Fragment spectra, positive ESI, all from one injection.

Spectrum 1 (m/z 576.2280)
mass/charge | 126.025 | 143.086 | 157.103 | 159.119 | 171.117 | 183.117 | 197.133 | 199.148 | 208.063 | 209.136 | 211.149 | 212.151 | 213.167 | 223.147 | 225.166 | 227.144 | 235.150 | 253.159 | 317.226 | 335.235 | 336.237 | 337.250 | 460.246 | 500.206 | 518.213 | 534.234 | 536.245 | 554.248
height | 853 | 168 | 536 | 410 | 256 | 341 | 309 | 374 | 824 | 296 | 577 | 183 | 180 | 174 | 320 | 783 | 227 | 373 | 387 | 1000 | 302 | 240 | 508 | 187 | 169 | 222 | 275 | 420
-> Tentative composition C26H42NO9S2+. Class: Steroids and steroid derivatives. Estimated probability 0.65. Retention 3.6 min.
Peak assignments: 534.234 = C25H42O8S2+•; 460.246 = C26H36O7+•; 253.159 = C18H21O+; 235.150 = C18H19+; 227.144 = C16H19O+; 225.166 = C17H21+; 211.149 = C16H19+; 199.148 = C15H19+; 197.133 = C15H17+; 171.117 = C13H15+; 157.103 = C12H13+; 143.086 = C11H11+
Chance of each structure for C26H43NO10S2 [M+H-H2O]+: CC(CCC(=O)NCCS(=O)(=O)O)C1C=CC2C3C(O)CC4CC(OS(=O)(=O)O)CCC4(C)C3CC(O)C12C (in silico), p=0.17; none of these, p=0.83

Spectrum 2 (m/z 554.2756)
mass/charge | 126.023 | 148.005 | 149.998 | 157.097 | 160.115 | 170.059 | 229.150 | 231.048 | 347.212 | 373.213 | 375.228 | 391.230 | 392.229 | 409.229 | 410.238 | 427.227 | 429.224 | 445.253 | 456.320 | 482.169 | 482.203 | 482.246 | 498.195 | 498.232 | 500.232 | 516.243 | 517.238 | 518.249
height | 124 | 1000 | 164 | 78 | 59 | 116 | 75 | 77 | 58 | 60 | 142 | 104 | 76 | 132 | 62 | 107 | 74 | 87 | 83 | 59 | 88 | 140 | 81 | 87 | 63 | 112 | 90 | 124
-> Tentative composition C26H45NNaO8S+. Class: Steroids and steroid derivatives. Estimated probability 0.57. Retention 2.8 min.
Peak assignments: 409.229 = C19H37O7S+; 170.059 = C9H9NNaO+; 126.023 = C2H8NO3S+

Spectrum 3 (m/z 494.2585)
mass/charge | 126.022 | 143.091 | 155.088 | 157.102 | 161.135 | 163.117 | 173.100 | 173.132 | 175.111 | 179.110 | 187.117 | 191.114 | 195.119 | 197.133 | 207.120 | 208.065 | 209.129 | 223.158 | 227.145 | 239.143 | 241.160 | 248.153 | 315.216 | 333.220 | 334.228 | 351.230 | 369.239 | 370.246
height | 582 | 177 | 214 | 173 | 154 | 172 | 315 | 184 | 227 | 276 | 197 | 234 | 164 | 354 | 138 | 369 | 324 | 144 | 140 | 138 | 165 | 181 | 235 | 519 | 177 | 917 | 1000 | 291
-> Tentative composition C26H40NO6S+. A better scan would help confirm this. Retention 3.2 min.

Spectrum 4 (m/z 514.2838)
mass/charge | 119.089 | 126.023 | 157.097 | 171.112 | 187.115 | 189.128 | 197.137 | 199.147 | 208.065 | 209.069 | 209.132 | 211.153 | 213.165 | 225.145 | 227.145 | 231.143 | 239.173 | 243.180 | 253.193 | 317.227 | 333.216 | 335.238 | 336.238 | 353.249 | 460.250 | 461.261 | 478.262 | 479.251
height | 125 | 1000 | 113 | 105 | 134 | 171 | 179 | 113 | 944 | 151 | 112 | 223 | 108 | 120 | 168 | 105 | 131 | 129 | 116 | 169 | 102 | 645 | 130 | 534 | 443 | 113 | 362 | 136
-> Ion C26H44NO7S+, likely [M+H]+ of C26H43NO7S; structure open. Estimated probability 0.82. Retention 3.1 min.
Peak assignments: 479.251 = C26H39O6S+; 461.261 = C23H41O7S+; 460.250 = C23H40O7S+•; 353.249 = C24H33O2+; 335.238 = C24H31O+; 317.227 = C24H29+; 243.180 = C14H27OS+; 231.143 = C12H23O2S+; 227.145 = C16H19O+; 213.165 = C16H21+; 211.153 = C13H23S+; 208.065 = C7H14NO4S+; 197.137 = C12H21S+; 189.128 = C13H17O+; 126.023 = C2H8NO3S+; 119.089 = C6H15S+
Chance of each structure for C26H43NO7S [M+H]+: CC(CCC(=O)NCCS(=O)(=O)O)C1C(O)CC2C3C(O)CC4CC(=O)CCC4(C)C3CCC21C (in silico), p=0.13; 7-oxo-taurodeoxycholate, CC(CCC(=O)NCCS(=O)(=O)O)C1CCC2C3C(=O)CC4CC(O)CCC4(C)C3CC(O)C12C, p=0.09; none of these, p=0.78

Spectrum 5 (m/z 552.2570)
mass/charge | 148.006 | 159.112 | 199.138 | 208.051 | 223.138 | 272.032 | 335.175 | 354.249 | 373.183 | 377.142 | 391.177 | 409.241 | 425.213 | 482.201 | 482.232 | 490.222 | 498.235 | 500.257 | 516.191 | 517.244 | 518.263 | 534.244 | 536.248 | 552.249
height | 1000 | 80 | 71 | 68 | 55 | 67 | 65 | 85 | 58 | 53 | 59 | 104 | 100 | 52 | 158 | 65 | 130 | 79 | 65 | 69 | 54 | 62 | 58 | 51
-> Ion C26H43NNaO8S+, likely [M+Na]+ of C26H43NO8S; structure open. A better scan would help confirm this. Estimated probability 0.80. Retention 2.9 min.
Peak assignments: 482.232 = C23H39NaO7S+•; 377.142 = C18H26NaO5S+; 223.138 = C10H23O3S+; 148.006 = C2H7NNaO3S+
Chance of each structure for C26H43NO8S [M+Na]+: CC(C=CC(=O)NCCS(=O)(=O)O)C1CCC2C3C(O)C(O)C4CC(O)CCC4(C)C3CC(O)C12C, p=0.13; CC(CCC(=O)NCCS(=O)(=O)O)C1CCC2C3C(OO)C=C4CC(O)CCC4(C)C3CC(O)C12C (in silico), p=0.07; none of these, p=0.80

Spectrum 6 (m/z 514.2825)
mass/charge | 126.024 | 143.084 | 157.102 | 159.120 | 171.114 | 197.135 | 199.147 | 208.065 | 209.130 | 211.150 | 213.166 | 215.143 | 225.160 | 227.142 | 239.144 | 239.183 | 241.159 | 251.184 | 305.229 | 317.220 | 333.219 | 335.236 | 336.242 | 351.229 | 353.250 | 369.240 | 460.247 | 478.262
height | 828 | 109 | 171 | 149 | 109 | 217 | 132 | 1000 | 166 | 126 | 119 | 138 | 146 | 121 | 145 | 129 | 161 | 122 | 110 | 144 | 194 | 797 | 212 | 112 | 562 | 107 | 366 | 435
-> Composition C26H44NO7S+; not identified further. A better scan would help confirm this. Retention 3.0 min.

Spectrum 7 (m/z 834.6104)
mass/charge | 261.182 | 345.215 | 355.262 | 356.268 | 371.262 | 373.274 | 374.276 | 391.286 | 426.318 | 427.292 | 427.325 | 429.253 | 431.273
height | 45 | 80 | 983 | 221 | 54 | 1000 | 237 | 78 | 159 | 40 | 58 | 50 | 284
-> Composition C48H84NO10+; not identified further. Retention 5.0 min.

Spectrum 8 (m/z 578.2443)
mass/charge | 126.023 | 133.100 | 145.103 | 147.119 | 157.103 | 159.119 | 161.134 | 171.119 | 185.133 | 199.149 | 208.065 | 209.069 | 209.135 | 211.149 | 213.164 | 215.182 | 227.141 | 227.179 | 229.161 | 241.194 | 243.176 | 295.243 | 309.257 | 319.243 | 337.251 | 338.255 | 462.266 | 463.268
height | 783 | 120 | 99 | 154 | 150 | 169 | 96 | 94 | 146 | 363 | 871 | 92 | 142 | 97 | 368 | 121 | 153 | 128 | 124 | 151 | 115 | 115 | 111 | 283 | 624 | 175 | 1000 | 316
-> [M+H-H2O]+ of C26H45NO10S2; a weak lead is 3-Sulfocholyltaurine, CC(CCC(=O)NCCS(=O)(=O)O)C1CCC2C3C(O)CC4CC(OS(=O)(=O)O)CCC4(C)C3CC(O)C12C or something close to it. Class: Steroids and steroid derivatives. Estimated probability 0.52. Retention 3.2 min.
Peak assignments: 319.243 = C24H31+; 295.243 = C22H31+; 243.176 = C17H23O+; 229.161 = C16H21O+; 215.182 = C16H23+; 213.164 = C16H21+; 211.149 = C16H19+; 209.135 = C16H17+; 208.065 = C7H14NO4S+; 199.149 = C15H19+; 185.133 = C14H17+; 171.119 = C13H15+; 161.134 = C12H17+; 159.119 = C12H15+; 157.103 = C12H13+; 147.119 = C11H15+; 126.023 = C2H8NO3S+
Chance of each structure: 3-Sulfocholyltaurine, CC(CCC(=O)NCCS(=O)(=O)O)C1CCC2C3C(O)CC4CC(OS(=O)(=O)O)CCC4(C)C3CC(O)C12C as [M+H-H2O]+, p=0.38; CC(CCC(=O)NCCS(=O)(=O)O)C1CCC2C3C(O)C=C4CC(OS(=O)(=O)O)CCC4(C)C3CCC12C as [M+H]+, p=0.06; CC(CCC(=O)NCCS(=O)(=O)O)C1CCC2C3C(OS(=O)(=O)O)CC4CC(O)CCC4(C)C3CC(O)C12C as [M+H-H2O]+, p=0.05; none of these, p=0.51

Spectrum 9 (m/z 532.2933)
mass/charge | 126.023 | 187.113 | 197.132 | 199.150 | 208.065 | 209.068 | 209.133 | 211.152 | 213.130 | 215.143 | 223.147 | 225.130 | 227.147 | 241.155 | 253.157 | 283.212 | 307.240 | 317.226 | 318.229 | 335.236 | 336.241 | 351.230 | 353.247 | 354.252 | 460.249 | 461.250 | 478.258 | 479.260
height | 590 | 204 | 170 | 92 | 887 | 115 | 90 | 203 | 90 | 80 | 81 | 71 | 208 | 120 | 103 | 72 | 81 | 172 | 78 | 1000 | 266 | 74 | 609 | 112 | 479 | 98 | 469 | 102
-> Ion C26H46NO8S+, likely [M+H]+ of C26H45NO8S; structure open. Class: Steroids and steroid derivatives. Estimated probability 0.94. Retention 3.0 min.
Peak assignments: 460.249 = C23H40O7S+•; 317.226 = C24H29+; 283.212 = C17H31OS+; 227.147 = C13H23OS+; 225.130 = C16H17O+; 215.143 = C15H19O+; 213.130 = C15H17O+; 211.152 = C13H23S+; 209.133 = C16H17+; 208.065 = C7H14NO4S+; 199.150 = C15H19+; 197.132 = C15H17+; 187.113 = C13H15O+; 126.023 = C2H8NO3S+
Chance of each structure for C26H45NO8S [M+H]+: CC(CCC(=O)NCCS(=O)(=O)O)C1CCC2C3C(O)CC4C(O)C(O)CCC4(C)C3CC(O)C12C, p=0.05; CC(CCC(=O)NCCS(=O)(=O)O)C1CCC2C3C(O)C(O)C4CC(O)CCC4(C)C3CC(O)C12C (in silico), p=0.04; CC(CCC(=O)NCCS(=O)(=O)O)C1CCC2(O)C3C(O)CC4CC(O)CC(O)C4(C)C3CCC12C, p=0.04; none of these, p=0.87

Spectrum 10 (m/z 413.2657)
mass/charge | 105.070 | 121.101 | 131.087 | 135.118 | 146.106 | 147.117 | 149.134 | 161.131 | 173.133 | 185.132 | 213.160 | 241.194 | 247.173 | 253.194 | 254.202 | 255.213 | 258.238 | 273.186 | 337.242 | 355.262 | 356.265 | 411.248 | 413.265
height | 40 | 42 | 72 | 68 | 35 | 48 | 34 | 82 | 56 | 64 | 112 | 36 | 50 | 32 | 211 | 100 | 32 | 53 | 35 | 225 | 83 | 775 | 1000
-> Low-mass fragments fit 173.133 C13H17+, 147.117 C11H15+, 135.118 C10H15+, 131.087 C10H11+, 121.101 C9H13+, 105.070 C8H9+. Retention 5.1 min.

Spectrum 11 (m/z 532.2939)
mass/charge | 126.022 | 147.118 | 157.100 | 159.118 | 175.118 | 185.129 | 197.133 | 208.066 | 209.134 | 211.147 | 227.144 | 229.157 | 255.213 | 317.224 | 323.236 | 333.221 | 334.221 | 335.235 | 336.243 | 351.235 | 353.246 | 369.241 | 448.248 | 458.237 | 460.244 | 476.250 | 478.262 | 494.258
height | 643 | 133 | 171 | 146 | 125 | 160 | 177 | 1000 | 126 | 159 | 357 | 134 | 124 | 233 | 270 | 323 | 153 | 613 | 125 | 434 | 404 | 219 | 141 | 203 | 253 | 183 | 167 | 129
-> Ion C26H46NO8S+, likely [M+H]+ of C26H45NO8S; structure open. Class: Steroids and steroid derivatives. Estimated probability 0.88. Retention 3.1 min.
Peak assignments: 351.235 = C24H31O2+; 333.221 = C24H29O+; 255.213 = C19H27+; 227.144 = C16H19O+; 209.134 = C16H17+; 208.066 = C7H14NO4S+; 197.133 = C15H17+; 159.118 = C12H15+; 147.118 = C11H15+; 126.022 = C2H8NO3S+
Chance of each structure for C26H45NO8S [M+H]+: CC(CCC(=O)NCCS(=O)(=O)O)C1CCC2C3C(O)CC4C(O)C(O)CCC4(C)C3CC(O)C12C, p=0.08; CC(CCC(=O)NCCS(=O)(=O)O)C1C(O)CC2C3C(O)C(O)C4CC(O)CCC4(C)C3CCC21C (in silico), p=0.05; CC(CCC(=O)NCCS(=O)(=O)O)C1CCC2(O)C3C(O)CC4CC(O)CC(O)C4(C)C3CCC12C, p=0.05; none of these, p=0.82

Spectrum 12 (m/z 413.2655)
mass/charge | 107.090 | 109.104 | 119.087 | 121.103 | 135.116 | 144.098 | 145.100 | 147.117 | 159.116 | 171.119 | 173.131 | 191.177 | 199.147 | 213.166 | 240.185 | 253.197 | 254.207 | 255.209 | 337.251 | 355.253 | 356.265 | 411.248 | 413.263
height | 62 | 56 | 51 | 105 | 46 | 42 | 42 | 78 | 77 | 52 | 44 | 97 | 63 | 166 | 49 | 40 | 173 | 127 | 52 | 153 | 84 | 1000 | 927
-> Low-mass fragments fit 147.117 C11H15+, 121.103 C9H13+, 119.087 C9H11+. Retention 5.1 min.

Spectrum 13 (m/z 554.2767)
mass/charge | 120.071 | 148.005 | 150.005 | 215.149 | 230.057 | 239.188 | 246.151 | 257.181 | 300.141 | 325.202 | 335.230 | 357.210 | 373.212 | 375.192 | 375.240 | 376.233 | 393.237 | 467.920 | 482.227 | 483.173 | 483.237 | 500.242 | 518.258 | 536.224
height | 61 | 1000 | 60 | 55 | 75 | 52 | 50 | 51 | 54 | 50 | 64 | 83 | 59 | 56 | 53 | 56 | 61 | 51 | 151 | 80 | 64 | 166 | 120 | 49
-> Tentative composition C26H45NNaO8S+. Class: Steroids and steroid derivatives. Estimated probability 0.76. Retention 2.8 min.
Peak assignments: 246.151 = C15H20NO2+; 215.149 = C12H23OS+; 150.005 = C3H4NO6+

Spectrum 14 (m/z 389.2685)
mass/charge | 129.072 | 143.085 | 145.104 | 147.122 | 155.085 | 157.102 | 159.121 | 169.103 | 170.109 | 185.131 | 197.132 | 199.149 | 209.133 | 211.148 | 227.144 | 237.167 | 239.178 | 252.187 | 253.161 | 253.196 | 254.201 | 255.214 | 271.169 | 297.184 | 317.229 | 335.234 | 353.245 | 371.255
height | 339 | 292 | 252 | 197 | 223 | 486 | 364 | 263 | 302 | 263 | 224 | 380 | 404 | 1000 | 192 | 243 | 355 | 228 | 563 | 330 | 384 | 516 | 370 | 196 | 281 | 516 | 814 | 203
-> Composition C24H37O4+; not identified further. Retention 4.7 min.

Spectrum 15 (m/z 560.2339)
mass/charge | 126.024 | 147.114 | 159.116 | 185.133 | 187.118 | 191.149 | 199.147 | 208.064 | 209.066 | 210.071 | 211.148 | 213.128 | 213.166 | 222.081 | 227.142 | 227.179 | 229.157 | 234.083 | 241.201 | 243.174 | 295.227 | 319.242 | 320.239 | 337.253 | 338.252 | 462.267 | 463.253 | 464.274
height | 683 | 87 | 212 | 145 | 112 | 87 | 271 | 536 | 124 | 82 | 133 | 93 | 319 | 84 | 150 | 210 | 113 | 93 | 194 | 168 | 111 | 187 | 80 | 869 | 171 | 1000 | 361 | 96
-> Tentative composition C26H42NO8S2+. Estimated probability 0.52. Retention 3.2 min.
Peak assignments: 463.253 = C26H39O5S+; 337.253 = C24H33O+; 320.239 = C23H30N+; 319.242 = C24H31+; 243.174 = C17H23O+; 241.201 = C15H29S+; 222.081 = C8H16NO4S+; 213.166 = C16H21+; 213.128 = C15H17O+; 208.064 = C7H14NO4S+; 185.133 = C14H17+; 126.024 = C2H8NO3S+

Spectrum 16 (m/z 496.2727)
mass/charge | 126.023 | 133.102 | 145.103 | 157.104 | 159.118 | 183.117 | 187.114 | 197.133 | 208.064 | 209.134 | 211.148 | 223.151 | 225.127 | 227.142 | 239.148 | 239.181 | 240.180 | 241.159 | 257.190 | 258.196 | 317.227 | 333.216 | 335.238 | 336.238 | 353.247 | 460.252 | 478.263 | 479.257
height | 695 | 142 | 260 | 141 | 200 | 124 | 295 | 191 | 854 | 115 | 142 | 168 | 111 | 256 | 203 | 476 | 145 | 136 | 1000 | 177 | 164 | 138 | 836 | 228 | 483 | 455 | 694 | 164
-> Composition C26H42NO6S+; not identified further. Class: Steroids and steroid derivatives. Estimated probability 1.00. Retention 3.0 min.
Peak assignments: 478.263 = C26H40NO5S+; 460.252 = C26H38NO4S+; 353.247 = C24H33O2+; 335.238 = C24H31O+; 317.227 = C24H29+; 241.159 = C17H21O+; 240.180 = C14H26NS+; 239.181 = C18H23+; 239.148 = C14H23OS+; 209.134 = C16H17+; 208.064 = C7H14NO4S+; 197.133 = C15H17+; 187.114 = C13H15O+; 183.117 = C14H15+; 159.118 = C12H15+; 145.103 = C11H13+; 133.102 = C10H13+; 126.023 = C2H8NO3S+

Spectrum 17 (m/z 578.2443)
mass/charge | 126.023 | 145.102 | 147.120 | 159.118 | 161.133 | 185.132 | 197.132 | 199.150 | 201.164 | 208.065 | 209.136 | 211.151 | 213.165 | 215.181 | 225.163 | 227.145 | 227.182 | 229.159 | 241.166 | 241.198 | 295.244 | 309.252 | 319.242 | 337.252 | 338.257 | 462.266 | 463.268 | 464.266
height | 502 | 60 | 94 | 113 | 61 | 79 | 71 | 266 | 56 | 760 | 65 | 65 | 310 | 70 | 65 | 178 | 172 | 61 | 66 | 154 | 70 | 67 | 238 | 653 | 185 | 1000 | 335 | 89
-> [M+H-H2O]+ of C26H45NO10S2; a weak lead is 3-Sulfocholyltaurine, CC(CCC(=O)NCCS(=O)(=O)O)C1CCC2C3C(O)CC4CC(OS(=O)(=O)O)CCC4(C)C3CC(O)C12C or something close to it. Class: Steroids and steroid derivatives. Estimated probability 0.52. Retention 3.2 min.
Peak assignments: 464.266 = C25H38NO7+; 319.242 = C24H31+; 295.244 = C22H31+; 241.198 = C18H25+; 229.159 = C16H21O+; 227.182 = C17H23+; 227.145 = C16H19O+; 215.181 = C16H23+; 213.165 = C16H21+; 211.151 = C16H19+; 208.065 = C7H14NO4S+; 199.150 = C15H19+; 185.132 = C14H17+; 161.133 = C12H17+; 159.118 = C12H15+; 145.102 = C11H13+; 126.023 = C2H8NO3S+
Chance of each structure: 3-Sulfocholyltaurine, CC(CCC(=O)NCCS(=O)(=O)O)C1CCC2C3C(O)CC4CC(OS(=O)(=O)O)CCC4(C)C3CC(O)C12C as [M+H-H2O]+, p=0.13; CC(CCC(=O)NCCS(=O)(=O)O)C1CCC2C3C(OS(=O)(=O)O)CC4CC(O)CCC4(C)C3CC(O)C12C as [M+H-H2O]+, p=0.07; CC(CCC(=O)NCCS(=O)(=O)O)C1CCC2C3C(O)C=C4CC(OS(=O)(=O)O)CCC4(C)C3CCC12C as [M+H]+, p=0.06; none of these, p=0.74

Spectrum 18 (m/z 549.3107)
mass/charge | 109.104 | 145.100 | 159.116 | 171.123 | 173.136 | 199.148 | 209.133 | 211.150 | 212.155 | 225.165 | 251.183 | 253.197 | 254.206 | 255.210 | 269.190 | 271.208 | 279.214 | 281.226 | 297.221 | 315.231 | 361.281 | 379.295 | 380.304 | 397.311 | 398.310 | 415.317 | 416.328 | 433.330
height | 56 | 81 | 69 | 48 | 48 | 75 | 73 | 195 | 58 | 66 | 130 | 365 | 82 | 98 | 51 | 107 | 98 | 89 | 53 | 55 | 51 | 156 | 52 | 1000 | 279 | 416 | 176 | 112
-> Ion C27H49O9S+, likely [M+H]+ of C27H48O9S; structure open. Retention 4.3 min.

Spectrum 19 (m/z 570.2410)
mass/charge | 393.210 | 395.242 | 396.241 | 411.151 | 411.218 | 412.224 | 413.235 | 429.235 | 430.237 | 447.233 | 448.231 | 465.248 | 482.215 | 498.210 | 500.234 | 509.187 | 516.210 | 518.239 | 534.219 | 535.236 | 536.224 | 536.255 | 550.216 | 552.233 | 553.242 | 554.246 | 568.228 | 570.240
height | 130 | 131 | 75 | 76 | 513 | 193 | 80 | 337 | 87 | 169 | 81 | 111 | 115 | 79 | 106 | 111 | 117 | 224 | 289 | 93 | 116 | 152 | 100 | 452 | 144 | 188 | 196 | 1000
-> Mass differences fit H2O to 552.233, H2S to 536.255. Ranked ion formulas (unconfirmed): C30H34F2N3O6+, score 0.17. Retention 3.4 min.

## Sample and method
Source given for the study: animalia
MS platform: maXis
Preparation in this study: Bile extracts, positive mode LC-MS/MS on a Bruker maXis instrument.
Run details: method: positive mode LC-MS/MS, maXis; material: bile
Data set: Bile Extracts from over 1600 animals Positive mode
